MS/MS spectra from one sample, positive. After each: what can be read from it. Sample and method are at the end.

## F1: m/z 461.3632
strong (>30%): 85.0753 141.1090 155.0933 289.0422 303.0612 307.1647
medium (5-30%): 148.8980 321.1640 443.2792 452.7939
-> Ion formula C29H49O4+; adduct and structure open. This scan alone may not settle the call. Much of the strong signal is not assigned to this ion. tR 20.7 min.

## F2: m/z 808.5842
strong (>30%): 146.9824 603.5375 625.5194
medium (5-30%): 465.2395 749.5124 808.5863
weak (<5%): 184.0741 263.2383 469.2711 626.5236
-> Ion formula C44H84NNaO8P+; adduct and structure open. Class: Glycerophospholipids. tR 20.8 min.
Peak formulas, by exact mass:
146.9824: C2H5NaO4P+
465.2395: C23H39NaO6P+
603.5375: C39H71O4+
749.5124: C41H75NaO8P+
808.5863: C44H84NNaO8P+ precursor

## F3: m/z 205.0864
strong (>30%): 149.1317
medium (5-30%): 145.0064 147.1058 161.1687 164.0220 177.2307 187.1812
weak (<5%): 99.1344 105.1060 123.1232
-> Ion formula C12H13O3+; adduct and structure open. This scan alone may not settle the call. Much of the strong signal is not assigned to this ion. tR 20.9 min.

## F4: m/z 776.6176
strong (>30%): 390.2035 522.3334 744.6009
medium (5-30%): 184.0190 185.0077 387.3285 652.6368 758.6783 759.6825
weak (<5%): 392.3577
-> Probably PC 35:0, C43H86NO8P, as [M+H]+. This scan alone may not settle the call. tR 20.9 min.
Peak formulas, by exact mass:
390.2035: C18H33NO6P+

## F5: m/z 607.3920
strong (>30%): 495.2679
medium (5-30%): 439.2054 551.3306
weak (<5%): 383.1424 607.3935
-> Likely formula C38H55O4P ([M+H]+, ion C38H56O4P+). Class: Organic phosphoric acids and derivatives. tR 21.0 min.
Chance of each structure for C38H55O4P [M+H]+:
CC(C)(C)c1ccc(OP(=O)(Oc2ccc(C(C)(C)C)cc2C(C)(C)C)Oc2ccc(C(C)(C)C)cc2C(C)(C)C)cc1 (in silico) (0.16)
(2-tert-butylphenyl) bis(2,4-ditert-butylphenyl) phosphate, CC(C)(C)c1ccc(OP(=O)(Oc2ccccc2C(C)(C)C)Oc2ccc(C(C)(C)C)cc2C(C)(C)C)c(C(C)(C)C)c1 (0.04)
something else (0.80)
Peak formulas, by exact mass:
439.2054: C26H32O4P+
495.2679: C30H40O4P+
551.3306: C34H48O4P+
607.3935: C38H56O4P+ precursor

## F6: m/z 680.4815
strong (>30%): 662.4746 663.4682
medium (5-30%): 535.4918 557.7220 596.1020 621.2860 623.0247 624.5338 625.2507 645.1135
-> Ion formula probably C42H67NO4P+. This ion alone may not settle the call. tR 21.0 min.

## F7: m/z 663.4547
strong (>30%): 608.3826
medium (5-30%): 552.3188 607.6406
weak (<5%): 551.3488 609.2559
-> Ion formula C42H64O4P+; adduct and structure open. This scan alone may not settle the call. Much of the strong signal is not assigned to this ion. tR 21.1 min.

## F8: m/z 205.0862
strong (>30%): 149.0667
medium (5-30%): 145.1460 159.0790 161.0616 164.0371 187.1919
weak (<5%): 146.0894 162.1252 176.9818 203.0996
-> Ion formula C12H13O3+; adduct and structure open. This scan alone may not settle the call. Much of the strong signal is not assigned to this ion. tR 21.4 min.

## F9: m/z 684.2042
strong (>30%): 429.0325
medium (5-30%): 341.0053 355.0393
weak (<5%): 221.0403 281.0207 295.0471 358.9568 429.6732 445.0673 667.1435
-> Likely siloxane background ion. This scan alone may not settle the call. tR 21.6 min.

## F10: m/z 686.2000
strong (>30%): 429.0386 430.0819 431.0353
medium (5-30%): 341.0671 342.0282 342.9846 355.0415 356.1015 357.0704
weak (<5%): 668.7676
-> Likely siloxane background ion. This scan alone may not settle the call. tR 21.6 min.

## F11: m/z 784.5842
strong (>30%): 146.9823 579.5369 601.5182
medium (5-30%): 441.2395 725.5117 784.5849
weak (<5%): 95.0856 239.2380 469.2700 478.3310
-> Ion formula probably C42H84NNaO8P+. Class: Glycerophospholipids. tR 21.8 min.
Peak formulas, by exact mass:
146.9823: C2H5NaO4P+
441.2395: C21H39NaO6P+
579.5369: C37H71O4+
725.5117: C39H75NaO8P+
784.5849: C42H84NNaO8P+ precursor

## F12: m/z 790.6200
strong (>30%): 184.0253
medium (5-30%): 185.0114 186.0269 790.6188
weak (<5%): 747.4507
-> Ion formula probably C47H84NO8+. tR 21.8 min.
Peak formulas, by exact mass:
184.0253: C7H6NO5+
790.6188: C47H84NO8+ precursor

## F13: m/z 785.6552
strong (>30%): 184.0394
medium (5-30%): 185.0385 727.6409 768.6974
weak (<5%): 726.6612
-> A weak lead: SM 40:2;O2, C45H89N2O6P, [M+H]+. tR 21.9 min.
Peak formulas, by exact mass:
184.0394: C11H6NO2+

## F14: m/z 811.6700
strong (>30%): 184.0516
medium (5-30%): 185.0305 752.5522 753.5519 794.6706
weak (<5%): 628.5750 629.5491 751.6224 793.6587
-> Probably SM 42:3;O2, C47H91N2O6P, as [M+H]+. This scan alone may not settle the call. tR 22.0 min.

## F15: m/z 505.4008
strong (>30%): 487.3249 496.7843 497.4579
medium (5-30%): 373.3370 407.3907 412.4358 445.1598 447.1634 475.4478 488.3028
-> Ion formula probably C30H53N2O4+. This scan alone may not settle the call. Much of the strong signal is not assigned to this ion. tR 22.1 min.

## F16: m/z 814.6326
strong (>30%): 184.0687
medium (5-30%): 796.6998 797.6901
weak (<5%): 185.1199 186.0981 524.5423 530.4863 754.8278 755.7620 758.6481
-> Ion formula C46H89NO8P+; adduct and structure open. Much of the strong signal is not assigned to this ion. tR 22.2 min.

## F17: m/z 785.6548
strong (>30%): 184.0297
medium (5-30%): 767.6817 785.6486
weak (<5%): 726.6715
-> Ion formula probably C45H90N2O6P+. tR 22.3 min.

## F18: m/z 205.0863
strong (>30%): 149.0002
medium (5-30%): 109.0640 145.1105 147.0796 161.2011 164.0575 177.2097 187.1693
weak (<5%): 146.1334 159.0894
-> Ion formula probably C12H13O3+. This scan alone may not settle the call. Much of the strong signal is not assigned to this ion. tR 22.3 min.

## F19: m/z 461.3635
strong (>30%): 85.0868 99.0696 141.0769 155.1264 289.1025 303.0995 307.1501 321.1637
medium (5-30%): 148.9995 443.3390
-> Ion formula probably C29H49O4+. This scan alone may not settle the call. Much of the strong signal is not assigned to this ion. tR 22.4 min.

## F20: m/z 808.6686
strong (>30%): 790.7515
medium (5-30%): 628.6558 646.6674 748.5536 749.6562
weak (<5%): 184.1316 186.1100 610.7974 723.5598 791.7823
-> Ion formula C48H90NO8+; adduct and structure open. This scan alone may not settle the call. Much of the strong signal is not assigned to this ion. tR 22.5 min.

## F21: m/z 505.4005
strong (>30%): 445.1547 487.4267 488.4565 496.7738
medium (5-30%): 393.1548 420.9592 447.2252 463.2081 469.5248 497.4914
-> Ion formula probably C30H53N2O4+. This scan alone may not settle the call. Much of the strong signal is not assigned to this ion. tR 22.6 min.

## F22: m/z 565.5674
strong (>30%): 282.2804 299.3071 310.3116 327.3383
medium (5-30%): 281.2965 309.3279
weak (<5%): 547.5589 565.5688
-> [M+H]+ of C36H72N2O2; probably N-[2-(hexadecanoylamino)ethyl]octadecanamide, CCCCCCCCCCCCCCCCCC(=O)NCCNC(=O)CCCCCCCCCCCCCCC or a near isomer. Class: Fatty Acyls. tR 22.7 min.
Chance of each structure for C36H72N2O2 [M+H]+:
N-[2-(hexadecanoylamino)ethyl]octadecanamide, CCCCCCCCCCCCCCCCCC(=O)NCCNC(=O)CCCCCCCCCCCCCCC (0.73)
something else (0.27)
Peak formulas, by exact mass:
281.2965: C18H37N2+
282.2804: C18H36NO+
299.3071: C18H39N2O+
309.3279: C20H41N2+
310.3116: C20H40NO+
327.3383: C20H43N2O+
565.5688: C36H73N2O2+ precursor

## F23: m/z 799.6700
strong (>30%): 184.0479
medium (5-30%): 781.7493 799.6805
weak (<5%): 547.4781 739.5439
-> Ion formula C46H92N2O6P+; adduct and structure open. This scan alone may not settle the call. tR 22.8 min.

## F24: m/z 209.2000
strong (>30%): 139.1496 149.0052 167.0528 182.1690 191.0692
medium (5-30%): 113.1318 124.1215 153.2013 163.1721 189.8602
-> Likely siloxane background ion. This scan alone may not settle the call. tR 22.8 min.

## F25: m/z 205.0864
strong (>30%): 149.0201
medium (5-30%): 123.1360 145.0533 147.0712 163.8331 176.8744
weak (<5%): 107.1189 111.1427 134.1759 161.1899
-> Ion formula probably C12H13O3+. This scan alone may not settle the call. Much of the strong signal is not assigned to this ion. tR 22.8 min.

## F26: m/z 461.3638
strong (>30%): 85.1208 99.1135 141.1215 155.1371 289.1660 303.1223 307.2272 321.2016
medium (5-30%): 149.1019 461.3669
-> Ion formula C29H49O4+; adduct and structure open. This scan alone may not settle the call. Much of the strong signal is not assigned to this ion. tR 22.8 min.

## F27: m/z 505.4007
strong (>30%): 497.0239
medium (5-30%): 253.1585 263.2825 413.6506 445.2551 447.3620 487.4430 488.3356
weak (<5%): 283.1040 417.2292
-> Ion formula probably C30H53N2O4+. This scan alone may not settle the call. Much of the strong signal is not assigned to this ion. tR 23.1 min.

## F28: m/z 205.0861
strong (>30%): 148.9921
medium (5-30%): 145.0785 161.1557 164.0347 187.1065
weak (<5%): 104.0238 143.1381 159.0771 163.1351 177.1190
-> Ion formula probably C12H13O3+. This scan alone may not settle the call. Much of the strong signal is not assigned to this ion. tR 23.2 min.

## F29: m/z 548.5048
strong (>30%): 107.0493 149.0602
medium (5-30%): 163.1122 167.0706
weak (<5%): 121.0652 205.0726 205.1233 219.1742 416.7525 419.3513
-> [M+NH4]+ of C35H62O3; probably Irganox 1076, CCCCCCCCCCCCCCCCCCOC(=O)CCc1cc(C(C)(C)C)c(O)c(C(C)(C)C)c1 or a near isomer. Class: Fatty Acyls. tR 23.2 min.
Chance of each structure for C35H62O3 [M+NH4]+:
Irganox 1076, CCCCCCCCCCCCCCCCCCOC(=O)CCc1cc(C(C)(C)C)c(O)c(C(C)(C)C)c1 (0.81)
something else (0.19)
Peak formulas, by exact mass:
107.0493: C7H7O+
149.0602: C9H9O2+
163.1122: C11H15O+
167.0706: C9H11O3+

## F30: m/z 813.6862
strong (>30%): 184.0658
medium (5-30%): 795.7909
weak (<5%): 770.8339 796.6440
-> A weak lead: SM 42:2;O2, C47H93N2O6P, [M+H]+. tR 23.3 min.

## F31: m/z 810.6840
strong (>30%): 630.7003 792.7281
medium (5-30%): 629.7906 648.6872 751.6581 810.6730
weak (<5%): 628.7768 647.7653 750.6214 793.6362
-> Ion formula C48H92NO8+; adduct and structure open. This scan alone may not settle the call. Much of the strong signal is not assigned to this ion. tR 23.3 min.

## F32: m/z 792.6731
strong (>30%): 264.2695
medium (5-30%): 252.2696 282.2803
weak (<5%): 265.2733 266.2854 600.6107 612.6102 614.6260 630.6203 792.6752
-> Probably HexCer 42:2;O2, C48H91NO8, as [M+H-H2O]+. tR 23.3 min.
Peak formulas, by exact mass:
252.2696: C17H34N+
264.2695: C18H34N+
282.2803: C18H36NO+
614.6260: C42H80NO+
792.6752: C48H90NO7+ precursor

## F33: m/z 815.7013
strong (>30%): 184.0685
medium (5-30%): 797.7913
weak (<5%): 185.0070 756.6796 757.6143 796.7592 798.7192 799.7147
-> Ion formula C47H96N2O6P+; adduct and structure open. tR 23.4 min.

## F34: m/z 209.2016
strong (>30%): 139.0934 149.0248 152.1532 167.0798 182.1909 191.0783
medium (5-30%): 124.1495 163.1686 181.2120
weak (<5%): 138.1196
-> Ion formula C13H25N2+; adduct and structure open. This scan alone may not settle the call. Much of the strong signal is not assigned to this ion. tR 23.5 min.

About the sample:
Organism or sample type: Homo sapiens
MS platform: LTQ Velos ETD
Sample metadata: material: cerebrospinal fluid; clinical group: reference population, no known metabolic disease; method: LC-MS/MS lipidomics, positive mode
Data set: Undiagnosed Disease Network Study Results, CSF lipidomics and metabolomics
